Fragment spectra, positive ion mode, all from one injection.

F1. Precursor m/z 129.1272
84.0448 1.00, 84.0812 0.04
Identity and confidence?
Best ion formula, uncertain: C8H17O+. Another ion of the same compound would help confirm this. Some main peaks are unassigned, so the spectrum may be mixed. The spectrum may be mixed. RT = 12.3 min CE 30.

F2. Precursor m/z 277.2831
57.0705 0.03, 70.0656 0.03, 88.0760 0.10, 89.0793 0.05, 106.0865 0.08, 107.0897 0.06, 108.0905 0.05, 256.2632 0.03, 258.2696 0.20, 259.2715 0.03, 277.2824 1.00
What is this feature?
Small ions: 70.0656 C4H8N+, 57.0705 C4H9+. Often a marker: 70.0656 (proline immonium); isomers are possible. No confident formula. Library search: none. RT = 12.3 min CE 30.

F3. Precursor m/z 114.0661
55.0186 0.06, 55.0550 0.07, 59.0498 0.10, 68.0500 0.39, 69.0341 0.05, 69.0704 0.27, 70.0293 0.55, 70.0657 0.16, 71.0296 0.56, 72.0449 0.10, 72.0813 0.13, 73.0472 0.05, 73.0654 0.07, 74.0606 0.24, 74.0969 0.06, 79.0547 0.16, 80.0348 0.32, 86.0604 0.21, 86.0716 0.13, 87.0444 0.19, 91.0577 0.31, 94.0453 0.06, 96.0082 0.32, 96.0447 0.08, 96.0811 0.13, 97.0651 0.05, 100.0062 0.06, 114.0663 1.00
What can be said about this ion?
Best ion formula, uncertain: C4H8N3O+. The call may need more than this one scan. The spectrum may be mixed. RT = 12.3 min CE 30.

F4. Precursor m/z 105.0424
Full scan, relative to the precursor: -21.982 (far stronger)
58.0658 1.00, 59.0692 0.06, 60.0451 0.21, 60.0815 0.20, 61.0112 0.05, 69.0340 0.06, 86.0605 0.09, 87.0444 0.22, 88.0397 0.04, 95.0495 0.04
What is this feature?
No confident formula. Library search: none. RT = 12.3 min CE 30.

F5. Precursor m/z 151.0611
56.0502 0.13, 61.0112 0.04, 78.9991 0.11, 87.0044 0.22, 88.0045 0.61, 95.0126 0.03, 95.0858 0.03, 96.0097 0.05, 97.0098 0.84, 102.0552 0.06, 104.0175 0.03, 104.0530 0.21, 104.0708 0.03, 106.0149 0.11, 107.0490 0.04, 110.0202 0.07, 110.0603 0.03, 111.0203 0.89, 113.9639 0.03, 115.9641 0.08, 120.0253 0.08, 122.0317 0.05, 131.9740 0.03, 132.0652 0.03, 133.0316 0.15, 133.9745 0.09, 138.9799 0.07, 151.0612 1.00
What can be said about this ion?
Best ion formula, uncertain: C6H7N4O+. The call may need more than this one scan. Some main peaks are unassigned, so the spectrum may be mixed. RT = 12.3 min CE 30.

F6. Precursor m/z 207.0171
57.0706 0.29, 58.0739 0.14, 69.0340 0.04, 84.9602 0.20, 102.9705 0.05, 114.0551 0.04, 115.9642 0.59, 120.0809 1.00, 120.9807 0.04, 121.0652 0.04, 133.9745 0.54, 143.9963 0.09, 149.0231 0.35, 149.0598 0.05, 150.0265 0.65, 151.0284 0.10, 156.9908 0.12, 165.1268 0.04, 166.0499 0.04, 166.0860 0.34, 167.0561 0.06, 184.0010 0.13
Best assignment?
Small ions: 149.0231 C8H5O3+. Often a marker: 149.0231 (phthalate); isomers are possible. No confident formula. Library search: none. RT = 12.3 min CE 30.

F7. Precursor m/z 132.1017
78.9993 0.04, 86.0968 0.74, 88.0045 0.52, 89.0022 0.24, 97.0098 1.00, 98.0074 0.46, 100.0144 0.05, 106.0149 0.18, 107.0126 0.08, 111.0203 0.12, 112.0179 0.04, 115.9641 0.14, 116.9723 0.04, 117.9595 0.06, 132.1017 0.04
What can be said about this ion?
The ion is C6H14NO2+. Some main peaks are unassigned, so the spectrum may be mixed. The spectrum may be mixed. RT = 12.3 min CE 30.

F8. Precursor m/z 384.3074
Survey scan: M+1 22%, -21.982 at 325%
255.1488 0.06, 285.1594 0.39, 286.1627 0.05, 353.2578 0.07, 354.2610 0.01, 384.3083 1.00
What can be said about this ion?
The ion is C20H43NNaO4+. Another ion of the same compound would help confirm this. RT = 12.3 min CE 30.

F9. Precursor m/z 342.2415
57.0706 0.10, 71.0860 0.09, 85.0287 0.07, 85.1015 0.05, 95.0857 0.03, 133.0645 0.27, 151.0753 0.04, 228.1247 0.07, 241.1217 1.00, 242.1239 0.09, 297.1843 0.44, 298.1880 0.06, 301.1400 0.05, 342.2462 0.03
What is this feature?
Precursor loses C2H7N to 297.1843. Small ions: 133.0645 C9H9O+, 85.0287 C4H5O2+, 71.0860 C5H11+. No confident formula. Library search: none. RT = 12.3 min CE 30.

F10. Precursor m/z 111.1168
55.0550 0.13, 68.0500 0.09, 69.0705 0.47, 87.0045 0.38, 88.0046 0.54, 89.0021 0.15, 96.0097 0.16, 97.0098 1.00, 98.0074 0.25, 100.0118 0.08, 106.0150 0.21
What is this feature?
Best ion formula, uncertain: C8H15+. Some main peaks are unassigned, so the spectrum may be mixed. The spectrum may be mixed. RT = 12.3 min CE 30.

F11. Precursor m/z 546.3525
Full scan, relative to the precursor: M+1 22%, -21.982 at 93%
86.0967 0.12 (C5H12N+), 104.1072 0.73 (C5H14NO+), 146.9814 0.06, 184.0731 1.00 (C5H15NO4P+), 185.0766 0.03, 528.3439 0.03
Best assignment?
Likely the lipid LPC 20:3 (C28H52NO7P, [M+H]+). RT = 12.3 min CE 30.

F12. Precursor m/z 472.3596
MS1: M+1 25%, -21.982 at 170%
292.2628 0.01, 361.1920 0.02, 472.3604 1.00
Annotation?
The ion is C24H51NNaO6+. Another ion of the same compound would help confirm this. RT = 12.3 min CE 30.

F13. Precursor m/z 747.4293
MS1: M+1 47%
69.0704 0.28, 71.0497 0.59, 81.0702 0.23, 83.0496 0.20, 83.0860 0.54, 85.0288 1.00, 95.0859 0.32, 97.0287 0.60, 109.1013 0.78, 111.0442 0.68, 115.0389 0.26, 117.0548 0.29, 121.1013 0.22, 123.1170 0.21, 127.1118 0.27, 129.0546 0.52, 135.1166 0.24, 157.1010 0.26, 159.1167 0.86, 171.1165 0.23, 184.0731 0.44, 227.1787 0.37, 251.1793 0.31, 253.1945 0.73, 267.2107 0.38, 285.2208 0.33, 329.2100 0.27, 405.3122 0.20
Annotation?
Small ions: 159.1167 C12H15+, 157.1010 C12H13+, 135.1166 C10H15+, 129.0546 C6H9O3+, 127.1118 C8H15O+, 123.1170 C9H15+, 121.1013 C9H13+, 117.0548 C5H9O3+, 115.0389 C5H7O3+, 111.0442 C6H7O2+, 109.1013 C8H13+, 97.0287 C5H5O2+, 95.0859 C7H11+, 85.0288 C4H5O2+, 83.0860 C6H11+, 83.0496 C5H7O+, 81.0702 C6H9+, 71.0497 C4H7O+, 69.0704 C5H9+. No confident formula. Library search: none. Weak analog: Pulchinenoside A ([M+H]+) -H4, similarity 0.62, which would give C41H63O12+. RT = 12.3 min CE 30.

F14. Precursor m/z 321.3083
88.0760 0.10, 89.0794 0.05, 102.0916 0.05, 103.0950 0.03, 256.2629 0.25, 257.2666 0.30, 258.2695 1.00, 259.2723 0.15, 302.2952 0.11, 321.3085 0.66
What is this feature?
Small ions: 102.0916 C5H12NO+, 88.0760 C4H10NO+. No confident formula. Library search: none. RT = 12.4 min CE 30.

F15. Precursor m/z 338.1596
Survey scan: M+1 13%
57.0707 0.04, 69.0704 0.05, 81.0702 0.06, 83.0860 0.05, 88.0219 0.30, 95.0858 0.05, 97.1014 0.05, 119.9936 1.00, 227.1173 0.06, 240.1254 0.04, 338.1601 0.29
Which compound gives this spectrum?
Tentative formulas, best first: C18H28NOS2+, score 0.59. Top candidate: [M+H]+ of C18H27NOS2. If C18H28NOS2+: fragment formulas: 119.9936 C3H6NS2+, 97.1014 C7H13+, 95.0858 C7H11+, 88.0219 C3H6NS+, 83.0860 C6H11+, 81.0702 C6H9+, 69.0704 C5H9+, 57.0707 C4H9+. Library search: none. RT = 12.4 min CE 30.

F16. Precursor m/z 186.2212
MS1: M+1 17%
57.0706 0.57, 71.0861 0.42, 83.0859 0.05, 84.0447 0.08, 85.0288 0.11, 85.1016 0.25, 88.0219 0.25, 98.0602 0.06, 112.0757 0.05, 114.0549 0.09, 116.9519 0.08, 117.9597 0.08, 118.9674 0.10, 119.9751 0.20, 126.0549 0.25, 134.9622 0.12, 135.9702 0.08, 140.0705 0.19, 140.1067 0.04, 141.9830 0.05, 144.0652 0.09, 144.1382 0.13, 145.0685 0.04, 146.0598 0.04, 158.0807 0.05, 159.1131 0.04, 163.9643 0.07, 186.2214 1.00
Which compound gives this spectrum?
The ion is C12H28N+. RT = 12.4 min CE 30.

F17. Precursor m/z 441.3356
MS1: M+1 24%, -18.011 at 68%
69.0704 0.11 (C5H9+), 81.0703 0.11 (C6H9+), 83.0859 0.06 (C6H11+), 95.0859 0.21 (C7H11+), 109.1014 0.16 (C8H13+), 119.0852 0.04 (C9H11+), 121.1014 0.05 (C9H13+), 123.1168 0.26 (C9H15+), 139.1115 0.05 (C9H15O+), 145.1006 0.04 (C11H13+), 157.1010 0.33 (C12H13+), 159.1161 0.06 (C12H15+), 165.1271 0.12 (C11H17O+), 169.1012 0.05 (C13H13+), 171.1164 0.11 (C13H15+), 183.1168 0.10 (C14H15+), 184.0737 0.05, 185.1320 0.12 (C14H17+), 197.1323 0.10 (C15H17+), 211.1481 0.05 (C16H19+), 251.1790 0.28 (C19H23+), 253.1947 0.56 (C19H25+), 269.1906 0.10 (C19H25O+), 271.2050 1.00, 272.2088 0.13, 309.2201 0.14, 327.2318 0.25 (C22H31O2+), 405.3137 0.05
Annotation?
The ion is C29H45O3+. Likely class: Steroids and steroid derivatives. RT = 12.4 min CE 30.

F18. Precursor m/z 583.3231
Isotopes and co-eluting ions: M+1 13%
57.0706 0.18 (C4H9+), 67.0549 0.04 (C5H7+), 71.0861 0.20 (C5H11+), 81.0340 0.04, 81.0703 0.10 (C6H9+), 83.0860 0.08 (C6H11+), 85.1016 0.13 (C6H13+), 89.0601 0.03, 95.0859 0.18 (C7H11+), 97.1014 0.10 (C7H13+), 98.9844 0.14 (H4O4P+), 109.0289 0.05 (C6H5O2+), 109.1014 0.09 (C8H13+), 111.1171 0.04, 123.1168 0.06 (C9H15+), 137.1325 0.04, 155.0102 1.00 (C3H8O5P+), 267.2679 0.04, 270.2791 0.05, 295.2782 0.05, 296.2752 0.29, 341.3043 0.41, 342.3073 0.04
Best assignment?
Likely the lipid LPI 18:0 (C27H53O12P, [M+H-H2O]+). RT = 12.4 min CE 30.

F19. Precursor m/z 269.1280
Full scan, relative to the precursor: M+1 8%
94.0654 0.07 (C6H8N+), 106.0655 0.10 (C7H8N+), 134.0598 0.05 (C8H8NO+), 136.0616 0.24, 172.0745 0.09, 181.0882 0.04, 184.0988 0.09, 196.1120 0.16 (C14H14N+ (loss of C2H3NO2)), 198.0914 0.06 (C13H12NO+ (loss of C3H5NO)), 198.1147 0.05, 206.0956 0.04, 209.0828 0.12, 212.0939 0.04, 213.1381 0.11 (C14H17N2+ (loss of C2O2)), 224.1066 1.00 (C15H14NO+ (loss of CH3NO)), 225.1105 0.11, 226.1096 0.80 (C14H14N2O+•), 227.1128 0.06, 228.2318 0.08, 237.0784 0.14 (C15H11NO2+•), 240.1258 0.04, 241.1331 0.78 (C15H17N2O+ (loss of CO)), 242.1366 0.05, 251.1175 0.14 (C16H15N2O+ (loss of H2O)), 252.1007 0.14, 254.1044 0.20, 269.1281 0.92 (C16H17N2O2+ precursor)
What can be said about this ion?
Likely formula C16H16N2O2 ([M+H]+, ion C16H17N2O2+). RT = 12.4 min CE 30.

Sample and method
Organism or sample type: Mus musculus
MS platform: Thermo Q Exactive Orbitrap
Treatment: unilateral ischemia-reperfusion (UIR)
Method: positive mode
Strain: C57BL/6
Time: day 21 after surgery
Material: kidney
Run details: surgery: UIR
Dataset: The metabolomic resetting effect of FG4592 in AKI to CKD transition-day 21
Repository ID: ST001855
